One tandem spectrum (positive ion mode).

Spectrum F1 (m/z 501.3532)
m/z 397.2696 intensidad 999 <C21H37N2O5+>
m/z 327.2274 intensidad 386 <C17H31N2O4+>
m/z 114.0913 intensidad 297 <C6H12NO+>
m/z 483.3428 intensidad 139 <C26H47N2O6+ loss of H2O>
m/z 239.1389 intensidad 93 <C12H19N2O3+>
m/z 373.1353 intensidad 82
m/z 391.1459 intensidad 71
m/z 225.1598 intensidad 44 <C12H21N2O2+>
m/z 325.2120 intensidad 44 <C17H29N2O4+>
m/z 177.0883 intensidad 42
Assignment: Tentative composition C26H49N2O7+. Elutes at 8.6 min.

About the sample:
Sample origin: Methylobacter tundripaludum
Instrument: Q-Exactive
Preparation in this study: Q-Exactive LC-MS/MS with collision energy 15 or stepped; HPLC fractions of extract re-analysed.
Treatment: 15N-labelled nitrogen source
Genotype: wild type
Study: Methylobacter Natural Product Discovery
Accession: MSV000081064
